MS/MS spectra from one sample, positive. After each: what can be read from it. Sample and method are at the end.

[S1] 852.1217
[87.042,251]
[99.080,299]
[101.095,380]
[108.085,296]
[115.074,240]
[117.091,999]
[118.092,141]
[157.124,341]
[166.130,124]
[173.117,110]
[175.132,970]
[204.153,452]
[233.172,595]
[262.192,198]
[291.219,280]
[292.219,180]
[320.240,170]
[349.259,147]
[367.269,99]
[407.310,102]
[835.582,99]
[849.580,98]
Fragments with one fitting formula: 173.117 C9H17O3+, 117.091 C6H13O2+, 99.080 C6H11O+. tR 9.1 min.

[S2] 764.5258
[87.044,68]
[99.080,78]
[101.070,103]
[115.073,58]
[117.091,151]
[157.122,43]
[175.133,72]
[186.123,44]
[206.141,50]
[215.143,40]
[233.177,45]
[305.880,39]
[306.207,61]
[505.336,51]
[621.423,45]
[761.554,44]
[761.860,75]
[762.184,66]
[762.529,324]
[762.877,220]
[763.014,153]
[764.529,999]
Fragments with one fitting formula: 101.070 C4H9N2O+, 99.080 C6H11O+, 87.044 C4H7O2+. tR 9.2 min.

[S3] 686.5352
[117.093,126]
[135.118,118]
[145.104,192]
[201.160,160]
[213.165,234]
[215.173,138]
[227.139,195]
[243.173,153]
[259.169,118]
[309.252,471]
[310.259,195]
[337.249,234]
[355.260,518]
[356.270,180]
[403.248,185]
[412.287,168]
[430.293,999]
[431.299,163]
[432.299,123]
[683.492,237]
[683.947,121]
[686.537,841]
Composition C42H72NO6+; not identified further. This scan alone may not settle the call. tR 9.3 min.

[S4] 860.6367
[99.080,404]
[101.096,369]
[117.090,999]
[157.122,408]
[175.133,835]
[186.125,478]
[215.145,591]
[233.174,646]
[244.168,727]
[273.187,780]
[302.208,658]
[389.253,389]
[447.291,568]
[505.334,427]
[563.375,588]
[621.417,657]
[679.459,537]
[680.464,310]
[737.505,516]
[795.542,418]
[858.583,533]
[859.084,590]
Fragments with one fitting formula: 157.122 C9H17O2+, 117.090 C6H13O2+. tR 9.2 min.

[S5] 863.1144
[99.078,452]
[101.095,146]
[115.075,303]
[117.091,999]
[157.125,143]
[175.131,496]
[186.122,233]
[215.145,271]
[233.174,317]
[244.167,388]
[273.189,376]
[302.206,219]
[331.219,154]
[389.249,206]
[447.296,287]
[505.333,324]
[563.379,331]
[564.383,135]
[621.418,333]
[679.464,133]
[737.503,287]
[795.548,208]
Fragments with one fitting formula: 117.091 C6H13O2+, 115.075 C6H11O2+. tR 9.1 min.

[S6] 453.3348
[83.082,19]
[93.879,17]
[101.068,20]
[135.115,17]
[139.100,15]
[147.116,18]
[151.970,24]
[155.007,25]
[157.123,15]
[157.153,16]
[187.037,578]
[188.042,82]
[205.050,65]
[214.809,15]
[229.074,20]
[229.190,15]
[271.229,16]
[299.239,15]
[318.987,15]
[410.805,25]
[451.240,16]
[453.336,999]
Best ion formula, uncertain: C30H45O3+. This scan alone may not settle the call. tR 9.2 min.

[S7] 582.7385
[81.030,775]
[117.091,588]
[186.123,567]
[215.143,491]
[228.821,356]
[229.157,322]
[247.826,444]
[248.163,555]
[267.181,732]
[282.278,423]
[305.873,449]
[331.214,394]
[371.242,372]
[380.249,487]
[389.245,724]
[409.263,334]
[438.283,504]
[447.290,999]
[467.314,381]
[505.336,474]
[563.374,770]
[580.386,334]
Fragments with one fitting formula: 117.091 C6H13O2+. tR 9.2 min.

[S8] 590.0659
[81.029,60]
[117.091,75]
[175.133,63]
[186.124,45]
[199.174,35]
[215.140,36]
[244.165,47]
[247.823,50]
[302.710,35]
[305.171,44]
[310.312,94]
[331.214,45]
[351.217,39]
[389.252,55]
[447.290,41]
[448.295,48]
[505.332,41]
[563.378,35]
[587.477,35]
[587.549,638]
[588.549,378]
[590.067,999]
Likely inorganic or metal-containing ion. tR 9.2 min.

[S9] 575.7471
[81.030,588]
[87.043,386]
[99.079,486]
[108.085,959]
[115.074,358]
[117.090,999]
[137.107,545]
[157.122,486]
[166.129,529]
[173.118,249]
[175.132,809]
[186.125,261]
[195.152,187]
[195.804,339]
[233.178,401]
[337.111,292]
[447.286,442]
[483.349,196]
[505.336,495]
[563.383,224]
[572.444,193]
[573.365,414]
Fragments with one fitting formula: 157.122 C9H17O2+, 137.107 C8H13N2+, 117.090 C6H13O2+. tR 9.2 min.

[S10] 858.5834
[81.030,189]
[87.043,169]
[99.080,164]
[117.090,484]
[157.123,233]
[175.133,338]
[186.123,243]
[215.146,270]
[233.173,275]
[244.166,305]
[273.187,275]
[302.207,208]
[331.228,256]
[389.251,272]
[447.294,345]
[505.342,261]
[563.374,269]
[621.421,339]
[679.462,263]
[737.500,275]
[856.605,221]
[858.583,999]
Fragments with one fitting formula: 117.090 C6H13O2+, 99.080 C6H11O+. tR 9.2 min.

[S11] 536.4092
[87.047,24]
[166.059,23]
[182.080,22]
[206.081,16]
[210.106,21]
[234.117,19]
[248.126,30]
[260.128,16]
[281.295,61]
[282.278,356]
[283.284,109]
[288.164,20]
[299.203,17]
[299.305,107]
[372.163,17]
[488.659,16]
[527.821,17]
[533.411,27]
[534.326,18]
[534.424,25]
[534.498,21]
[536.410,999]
Best ion formula, uncertain: C35H54NO3+. This scan alone may not settle the call. tR 9.2 min.

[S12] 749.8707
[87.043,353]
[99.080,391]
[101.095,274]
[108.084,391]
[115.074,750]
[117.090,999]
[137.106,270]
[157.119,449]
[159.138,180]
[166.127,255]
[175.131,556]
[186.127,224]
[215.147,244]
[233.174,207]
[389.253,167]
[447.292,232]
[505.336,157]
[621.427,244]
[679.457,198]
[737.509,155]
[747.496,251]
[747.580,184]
Fragments with one fitting formula: 117.090 C6H13O2+, 99.080 C6H11O+, 87.043 C4H7O2+. tR 9.2 min.

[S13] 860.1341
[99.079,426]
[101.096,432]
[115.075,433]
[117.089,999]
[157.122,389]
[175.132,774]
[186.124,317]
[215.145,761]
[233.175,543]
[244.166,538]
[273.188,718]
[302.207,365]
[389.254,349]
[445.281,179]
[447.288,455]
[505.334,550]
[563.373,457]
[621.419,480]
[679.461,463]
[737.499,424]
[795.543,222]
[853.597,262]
Fragments with one fitting formula: 157.122 C9H17O2+, 115.075 C6H11O2+, 101.096 C6H13O+. tR 9.1 min.

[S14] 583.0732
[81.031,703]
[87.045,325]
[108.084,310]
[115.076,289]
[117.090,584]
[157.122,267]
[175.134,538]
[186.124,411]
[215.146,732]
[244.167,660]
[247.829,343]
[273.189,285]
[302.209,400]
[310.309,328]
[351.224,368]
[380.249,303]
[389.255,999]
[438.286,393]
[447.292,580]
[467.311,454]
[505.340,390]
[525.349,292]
Fragments with one fitting formula: 157.122 C9H17O2+. tR 9.1 min.

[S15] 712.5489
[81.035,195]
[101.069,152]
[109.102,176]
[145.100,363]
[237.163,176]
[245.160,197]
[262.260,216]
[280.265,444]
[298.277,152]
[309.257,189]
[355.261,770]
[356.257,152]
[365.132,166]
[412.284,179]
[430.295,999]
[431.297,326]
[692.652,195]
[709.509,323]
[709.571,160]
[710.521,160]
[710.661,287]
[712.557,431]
Best ion formula, uncertain: C44H74NO6+. This scan alone may not settle the call. tR 9.3 min.

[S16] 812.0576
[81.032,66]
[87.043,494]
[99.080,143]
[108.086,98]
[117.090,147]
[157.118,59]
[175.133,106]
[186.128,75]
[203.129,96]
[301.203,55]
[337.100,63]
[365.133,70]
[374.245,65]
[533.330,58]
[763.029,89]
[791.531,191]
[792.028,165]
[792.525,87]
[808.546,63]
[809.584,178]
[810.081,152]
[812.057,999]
Fragments with one fitting formula: 117.090 C6H13O2+, 99.080 C6H11O+. tR 9.1 min.

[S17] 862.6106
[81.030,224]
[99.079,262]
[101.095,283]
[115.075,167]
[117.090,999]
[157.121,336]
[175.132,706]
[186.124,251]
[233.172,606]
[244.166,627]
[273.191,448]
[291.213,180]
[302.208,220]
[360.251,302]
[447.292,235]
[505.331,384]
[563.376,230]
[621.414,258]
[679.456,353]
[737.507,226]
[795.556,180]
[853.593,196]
Fragments with one fitting formula: 117.090 C6H13O2+, 115.075 C6H11O2+. tR 9.1 min.

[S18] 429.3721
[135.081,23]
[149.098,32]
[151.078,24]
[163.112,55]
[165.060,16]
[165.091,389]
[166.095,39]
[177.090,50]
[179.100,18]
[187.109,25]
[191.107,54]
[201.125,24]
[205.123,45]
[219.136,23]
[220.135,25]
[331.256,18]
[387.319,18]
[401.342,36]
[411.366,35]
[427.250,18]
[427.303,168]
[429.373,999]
Composition C29H49O2+; not identified further. This scan alone may not settle the call. tR 9.1 min.
Chance of each structure for C29H48O2 [M+H]+: C=C(C)CCCC(C)CCCC(C)CCCC1(C)CCc2c(C)c(O)c(C)c(C)c2O1 (30%) | C=C(C)C(CCC(C)CCCC(C)C)CCC1(C)CCc2c(C)c(O)c(C)c(C)c2O1 (3%) | other (67%)

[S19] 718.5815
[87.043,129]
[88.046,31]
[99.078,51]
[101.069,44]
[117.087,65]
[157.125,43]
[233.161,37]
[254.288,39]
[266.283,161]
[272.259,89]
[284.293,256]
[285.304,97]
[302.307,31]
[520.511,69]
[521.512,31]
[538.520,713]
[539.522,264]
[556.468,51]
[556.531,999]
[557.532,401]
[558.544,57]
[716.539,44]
Best ion formula, uncertain: C40H80NO9+. This scan alone may not settle the call. tR 9.1 min.

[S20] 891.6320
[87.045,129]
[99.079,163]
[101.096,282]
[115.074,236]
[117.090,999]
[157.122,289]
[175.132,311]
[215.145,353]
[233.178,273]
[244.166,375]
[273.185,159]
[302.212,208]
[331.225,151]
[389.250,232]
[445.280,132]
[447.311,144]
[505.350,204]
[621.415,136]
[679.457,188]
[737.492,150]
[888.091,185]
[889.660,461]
Fragments with one fitting formula: 157.122 C9H17O2+, 101.096 C6H13O+. tR 9.3 min.

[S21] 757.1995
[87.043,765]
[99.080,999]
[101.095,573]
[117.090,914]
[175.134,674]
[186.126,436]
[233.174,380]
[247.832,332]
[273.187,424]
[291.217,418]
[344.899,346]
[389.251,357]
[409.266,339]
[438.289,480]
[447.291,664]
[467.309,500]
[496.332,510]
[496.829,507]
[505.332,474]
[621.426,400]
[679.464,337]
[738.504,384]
Fragments with one fitting formula: 117.090 C6H13O2+, 99.080 C6H11O+. tR 9.2 min.

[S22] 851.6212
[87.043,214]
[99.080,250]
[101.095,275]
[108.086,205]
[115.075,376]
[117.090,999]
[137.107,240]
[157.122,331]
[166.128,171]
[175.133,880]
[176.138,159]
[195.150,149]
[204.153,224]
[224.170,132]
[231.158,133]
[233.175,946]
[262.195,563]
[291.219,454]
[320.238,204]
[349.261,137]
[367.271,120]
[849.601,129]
Fragments with one fitting formula: 157.122 C9H17O2+, 117.090 C6H13O2+, 115.075 C6H11O2+. tR 9.1 min.

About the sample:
Organism or sample type: Homo sapiens
Mass spectrometer: maXis
Sample: material: feces
Data set: Danone fermentation study
Keywords: fecal, fermentation, fermented foods
